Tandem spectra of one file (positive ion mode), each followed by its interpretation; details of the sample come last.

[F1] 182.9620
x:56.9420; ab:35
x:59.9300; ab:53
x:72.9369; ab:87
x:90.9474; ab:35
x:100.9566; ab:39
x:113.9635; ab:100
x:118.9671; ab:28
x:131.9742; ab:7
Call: Reads as inorganic or metal-containing ion. Observed at 12.4 min.

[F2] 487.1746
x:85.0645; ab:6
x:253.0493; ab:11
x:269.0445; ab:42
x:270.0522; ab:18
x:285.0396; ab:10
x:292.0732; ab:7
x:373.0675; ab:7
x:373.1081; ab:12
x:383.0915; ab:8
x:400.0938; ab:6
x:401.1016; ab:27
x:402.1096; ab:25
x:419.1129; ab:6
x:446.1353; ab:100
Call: Formula candidates: C29H27O7+, score 0.76. Assuming C29H27O7+: main product ions: 419.1129 C24H19O7+, 401.1016 C24H17O6+, 383.0915 C24H15O5+, 285.0396 C15H9O6+, 269.0445 C15H9O5+, 253.0493 C15H9O4+, 85.0645 C5H9O+. Observed at 12.4 min.

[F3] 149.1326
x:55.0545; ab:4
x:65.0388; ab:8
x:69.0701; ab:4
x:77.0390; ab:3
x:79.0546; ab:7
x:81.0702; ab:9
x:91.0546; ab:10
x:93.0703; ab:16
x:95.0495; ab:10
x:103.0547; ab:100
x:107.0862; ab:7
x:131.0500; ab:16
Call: Composition C11H17+; not identified further. Much of the strong signal is not assigned to this ion. Observed at 12.5 min.

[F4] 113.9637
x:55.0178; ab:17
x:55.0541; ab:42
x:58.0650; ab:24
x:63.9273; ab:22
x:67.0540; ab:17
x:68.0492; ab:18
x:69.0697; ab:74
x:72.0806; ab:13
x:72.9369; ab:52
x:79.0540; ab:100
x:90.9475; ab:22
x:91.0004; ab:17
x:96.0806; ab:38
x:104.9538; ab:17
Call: Unassigned. Observed at 12.5 min.

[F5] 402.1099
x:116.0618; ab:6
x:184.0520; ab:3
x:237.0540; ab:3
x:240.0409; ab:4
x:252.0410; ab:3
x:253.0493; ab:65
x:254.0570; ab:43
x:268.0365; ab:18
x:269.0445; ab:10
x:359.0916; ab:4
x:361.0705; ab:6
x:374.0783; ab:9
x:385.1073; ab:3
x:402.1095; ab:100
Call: Precursor loses C2H4 to 374.0783. Formula candidates: C20H21NO6P+, score 0.26; C21H21ClNO5+, score 0.11. Observed at 12.5 min.

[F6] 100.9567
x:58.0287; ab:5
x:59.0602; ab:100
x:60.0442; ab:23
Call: No confident match or formula. Observed at 12.5 min.

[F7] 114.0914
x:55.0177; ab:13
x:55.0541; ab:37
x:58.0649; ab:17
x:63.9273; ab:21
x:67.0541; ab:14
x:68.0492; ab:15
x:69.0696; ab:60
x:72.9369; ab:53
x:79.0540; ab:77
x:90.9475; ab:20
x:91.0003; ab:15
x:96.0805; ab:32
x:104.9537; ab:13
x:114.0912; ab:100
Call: Likely formula C6H11NO ([M+H]+, ion C6H12NO+). Observed at 12.6 min.
Ranked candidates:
  Caprolactam, OC1=NCCCCC1 as [M+H]+: 12%
  Aminocaproic acid, NCCCCCC(=O)O as [M+H-H2O]+: 4%
  Leucine, CC(C)CC(N)C(=O)O as [M+H-H2O]+: 4%
  3-iminohexan-2-one, CCCC(=N)C(C)=O as [M+H]+: 3%
  other: 77%
Peak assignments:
  114.0912 C6H12NO+ precursor
  96.0805 C6H10N+ (loss of H2O)
  79.0540 C6H7+ (loss of H2O + NH3)
  69.0696 C5H9+ (loss of CH3NO)
  68.0492 C4H6N+ (loss of C2H6O)
  67.0541 C5H7+ (loss of CH5NO)
  58.0649 C3H8N+ (loss of C3H4O)
  55.0541 C4H7+ (loss of C2H5NO)
  55.0177 C3H3O+ (loss of C3H9N)

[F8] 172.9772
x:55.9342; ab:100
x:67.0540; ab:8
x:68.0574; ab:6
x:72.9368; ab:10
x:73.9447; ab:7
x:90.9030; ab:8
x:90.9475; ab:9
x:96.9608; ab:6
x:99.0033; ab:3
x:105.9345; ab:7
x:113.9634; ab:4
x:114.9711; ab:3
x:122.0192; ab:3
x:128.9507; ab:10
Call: Reads as inorganic or metal-containing ion. Observed at 12.6 min.

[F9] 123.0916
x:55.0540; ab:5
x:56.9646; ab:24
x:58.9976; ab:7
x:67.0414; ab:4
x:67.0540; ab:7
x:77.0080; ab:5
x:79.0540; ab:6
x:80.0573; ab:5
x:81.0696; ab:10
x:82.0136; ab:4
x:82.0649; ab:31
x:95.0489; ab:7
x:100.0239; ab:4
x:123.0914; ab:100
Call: Fragments with one fitting formula: 82.0649 C5H8N+, 81.0696 C6H9+, 79.0540 C6H7+, 67.0540 C5H7+, 55.0540 C4H7+. Observed at 12.6 min.

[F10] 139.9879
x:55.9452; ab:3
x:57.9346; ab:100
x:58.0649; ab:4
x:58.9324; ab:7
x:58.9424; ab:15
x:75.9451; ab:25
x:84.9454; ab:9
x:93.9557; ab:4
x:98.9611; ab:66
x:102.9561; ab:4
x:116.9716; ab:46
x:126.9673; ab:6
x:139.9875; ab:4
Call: Reads as inorganic or metal-containing ion. Observed at 12.6 min.

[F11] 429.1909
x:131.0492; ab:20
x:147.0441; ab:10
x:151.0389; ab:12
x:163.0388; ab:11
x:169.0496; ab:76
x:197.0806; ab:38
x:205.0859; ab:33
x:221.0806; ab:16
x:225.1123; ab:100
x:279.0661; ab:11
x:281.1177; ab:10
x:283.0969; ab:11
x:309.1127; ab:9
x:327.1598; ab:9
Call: Tentative composition C24H29O7+. Observed at 12.6 min.
Peak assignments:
  283.0969 C17H15O4+
  225.1123 C12H17O4+
  221.0806 C12H13O4+
  205.0859 C12H13O3+
  197.0806 C10H13O4+
  169.0496 C8H9O4+
  163.0388 C9H7O3+
  151.0389 C8H7O3+
  147.0441 C9H7O2+
  131.0492 C9H7O+

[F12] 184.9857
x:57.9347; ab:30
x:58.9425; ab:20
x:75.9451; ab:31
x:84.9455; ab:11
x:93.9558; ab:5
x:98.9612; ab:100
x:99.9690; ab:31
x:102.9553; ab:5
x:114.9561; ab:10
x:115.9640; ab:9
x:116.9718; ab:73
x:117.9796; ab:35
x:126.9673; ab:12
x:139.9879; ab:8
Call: Reads as inorganic or metal-containing ion. Observed at 12.6 min.

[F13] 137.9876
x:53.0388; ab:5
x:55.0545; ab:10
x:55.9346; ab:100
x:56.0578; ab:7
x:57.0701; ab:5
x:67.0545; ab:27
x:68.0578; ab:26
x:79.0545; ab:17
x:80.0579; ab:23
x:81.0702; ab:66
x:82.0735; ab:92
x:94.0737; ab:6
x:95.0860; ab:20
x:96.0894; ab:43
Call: Not annotated. Observed at 12.6 min.

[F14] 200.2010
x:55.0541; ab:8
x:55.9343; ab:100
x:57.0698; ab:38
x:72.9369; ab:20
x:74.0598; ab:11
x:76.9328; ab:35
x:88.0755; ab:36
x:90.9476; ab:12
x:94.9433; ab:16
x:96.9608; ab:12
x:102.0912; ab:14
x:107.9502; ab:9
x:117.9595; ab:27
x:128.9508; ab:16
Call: Likely formula C12H25NO ([M+H]+, ion C12H26NO+). Much of the strong signal is not assigned to this ion. Observed at 12.6 min.

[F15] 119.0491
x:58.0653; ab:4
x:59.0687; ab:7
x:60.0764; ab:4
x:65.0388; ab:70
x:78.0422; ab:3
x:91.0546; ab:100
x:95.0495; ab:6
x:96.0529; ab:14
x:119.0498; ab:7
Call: Composition C8H7O+; not identified further. Observed at 12.7 min.
Ranked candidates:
  Phenylacetic acid, O=C(O)Cc1ccccc1 as [M+H-H2O]+: 30%
  Benzofuran, c1ccc2occc2c1 as [M+H]+: 14%
  other: 56%
Peak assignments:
  119.0498 C8H7O+ precursor
  91.0546 C7H7+ (loss of CO)
  65.0388 C5H5+ (loss of C3H2O)

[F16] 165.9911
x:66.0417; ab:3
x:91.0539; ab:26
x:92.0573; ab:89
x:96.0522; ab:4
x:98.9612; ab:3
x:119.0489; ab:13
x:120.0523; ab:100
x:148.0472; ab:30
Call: Reads as inorganic or metal-containing ion. A better scan would help confirm this. Observed at 12.7 min.

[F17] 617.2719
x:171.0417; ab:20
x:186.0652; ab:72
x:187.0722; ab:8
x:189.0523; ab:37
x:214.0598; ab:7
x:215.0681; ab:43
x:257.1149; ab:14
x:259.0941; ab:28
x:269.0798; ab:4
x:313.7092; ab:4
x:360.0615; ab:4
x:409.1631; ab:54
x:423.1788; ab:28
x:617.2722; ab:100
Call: Formula candidates: C34H42NaO9+, score 0.60. The first would be C34H42O9 as [M+Na]+. Assuming C34H42NaO9+: fragments: 423.1788 C25H27O6+, 409.1631 C24H25O6+, 269.0798 C16H13O4+, 259.0941 C13H16NaO4+, 257.1149 C14H18NaO3+, 215.0681 C11H12NaO3+, 189.0523 C9H10NaO3+, 187.0722 C10H12NaO2+, 171.0417 C9H8NaO2+. Observed at 12.7 min.

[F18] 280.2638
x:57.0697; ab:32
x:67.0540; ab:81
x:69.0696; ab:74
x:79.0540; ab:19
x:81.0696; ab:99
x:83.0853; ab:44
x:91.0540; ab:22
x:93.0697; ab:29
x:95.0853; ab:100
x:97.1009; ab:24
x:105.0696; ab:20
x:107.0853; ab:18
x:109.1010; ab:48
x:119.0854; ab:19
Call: Composition C18H34NO+; not identified further. Observed at 12.7 min.
Peak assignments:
  119.0854 C9H11+
  109.1010 C8H13+
  107.0853 C8H11+
  105.0696 C8H9+
  97.1009 C7H13+
  95.0853 C7H11+
  93.0697 C7H9+
  91.0540 C7H7+
  83.0853 C6H11+
  81.0696 C6H9+
  79.0540 C6H7+
  69.0696 C5H9+
  67.0540 C5H7+
  57.0697 C4H9+

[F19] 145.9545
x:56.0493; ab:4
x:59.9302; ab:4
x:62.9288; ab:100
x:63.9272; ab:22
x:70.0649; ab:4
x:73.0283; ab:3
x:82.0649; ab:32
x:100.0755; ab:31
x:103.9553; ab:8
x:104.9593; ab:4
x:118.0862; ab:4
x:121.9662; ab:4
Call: Unassigned. Observed at 12.7 min.

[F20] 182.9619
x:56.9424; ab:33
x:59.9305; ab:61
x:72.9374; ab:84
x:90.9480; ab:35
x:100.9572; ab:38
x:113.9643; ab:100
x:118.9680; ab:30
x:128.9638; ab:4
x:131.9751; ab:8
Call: Reads as inorganic or metal-containing ion. Observed at 12.7 min.

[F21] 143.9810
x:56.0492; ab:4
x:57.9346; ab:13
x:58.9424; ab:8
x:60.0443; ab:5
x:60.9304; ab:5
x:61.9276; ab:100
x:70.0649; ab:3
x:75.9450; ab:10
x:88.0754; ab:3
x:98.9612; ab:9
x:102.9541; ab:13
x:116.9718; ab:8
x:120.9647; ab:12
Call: Reads as inorganic or metal-containing ion. Observed at 12.8 min.

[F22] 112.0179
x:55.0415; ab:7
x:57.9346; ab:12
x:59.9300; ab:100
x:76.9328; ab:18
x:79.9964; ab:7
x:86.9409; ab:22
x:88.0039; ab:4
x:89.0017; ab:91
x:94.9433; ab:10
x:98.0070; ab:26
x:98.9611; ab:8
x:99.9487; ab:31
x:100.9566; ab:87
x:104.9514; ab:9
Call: Reads as inorganic or metal-containing ion. Observed at 12.8 min.

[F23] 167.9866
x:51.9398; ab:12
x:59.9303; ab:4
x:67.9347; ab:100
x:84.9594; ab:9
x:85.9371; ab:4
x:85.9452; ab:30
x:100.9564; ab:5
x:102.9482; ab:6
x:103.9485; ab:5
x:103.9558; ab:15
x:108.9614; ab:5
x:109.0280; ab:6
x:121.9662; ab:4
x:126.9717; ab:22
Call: Reads as inorganic or metal-containing ion. Observed at 12.8 min.

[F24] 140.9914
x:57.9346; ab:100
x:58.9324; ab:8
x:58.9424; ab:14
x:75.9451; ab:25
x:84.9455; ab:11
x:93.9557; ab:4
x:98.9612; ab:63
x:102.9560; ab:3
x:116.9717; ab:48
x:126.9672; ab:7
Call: Reads as inorganic or metal-containing ion. Observed at 12.8 min.

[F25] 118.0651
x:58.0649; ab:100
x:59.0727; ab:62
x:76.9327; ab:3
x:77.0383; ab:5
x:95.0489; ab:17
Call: Composition C8H8N+; not identified further. Observed at 12.9 min.

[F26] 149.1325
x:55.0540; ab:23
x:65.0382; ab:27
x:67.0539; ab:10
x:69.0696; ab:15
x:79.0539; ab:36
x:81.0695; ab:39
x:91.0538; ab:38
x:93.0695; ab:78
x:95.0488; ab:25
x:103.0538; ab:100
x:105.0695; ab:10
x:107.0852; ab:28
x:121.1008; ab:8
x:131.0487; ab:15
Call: Composition C11H17+; not identified further. Observed at 12.9 min.
Peak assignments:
  121.1008 C9H13+ (loss of C2H4)
  107.0852 C8H11+ (loss of C3H6)
  105.0695 C8H9+ (loss of C3H8)
  93.0695 C7H9+ (loss of C4H8)
  91.0538 C7H7+ (loss of C4H10)
  81.0695 C6H9+ (loss of C5H8)
  79.0539 C6H7+ (loss of C5H10)
  69.0696 C5H9+ (loss of C6H8)
  67.0539 C5H7+ (loss of C6H10)
  65.0382 C5H5+ (loss of C6H12)
  55.0540 C4H7+ (loss of C7H10)

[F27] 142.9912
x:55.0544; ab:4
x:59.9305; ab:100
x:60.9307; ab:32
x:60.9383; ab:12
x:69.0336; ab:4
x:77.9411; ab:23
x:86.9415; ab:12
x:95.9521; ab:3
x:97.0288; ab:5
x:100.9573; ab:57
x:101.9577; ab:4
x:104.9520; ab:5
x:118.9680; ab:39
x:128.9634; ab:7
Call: Reads as inorganic or metal-containing ion. Observed at 12.9 min.

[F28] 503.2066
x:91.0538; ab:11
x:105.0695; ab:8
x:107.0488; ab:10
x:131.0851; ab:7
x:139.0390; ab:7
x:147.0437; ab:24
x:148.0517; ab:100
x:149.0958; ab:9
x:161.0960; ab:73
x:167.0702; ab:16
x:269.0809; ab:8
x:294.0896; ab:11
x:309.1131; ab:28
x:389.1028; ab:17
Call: Fragments with one fitting formula: 167.0702 C9H11O3+, 149.0958 C10H13O+, 139.0390 C7H7O3+, 131.0851 C10H11+, 107.0488 C7H7O+, 105.0695 C8H9+, 91.0538 C7H7+. Observed at 12.9 min.

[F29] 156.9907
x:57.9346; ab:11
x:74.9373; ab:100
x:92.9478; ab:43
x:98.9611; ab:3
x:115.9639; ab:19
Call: Reads as inorganic or metal-containing ion. Observed at 12.9 min.

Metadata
Source: Piper
Acquired on: Orbitrap ID-X
Preparation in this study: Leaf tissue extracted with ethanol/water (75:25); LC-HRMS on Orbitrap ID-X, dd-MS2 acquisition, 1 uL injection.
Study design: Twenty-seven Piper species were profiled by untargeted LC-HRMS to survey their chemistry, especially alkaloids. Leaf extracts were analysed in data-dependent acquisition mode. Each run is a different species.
Material: leaf
Extract: ethanol/water 75:25
Method: LC-HRMS Orbitrap ID-X, dd-MS2, 1 uL injection
Data set: Piper Plants LC-HRMS Screening
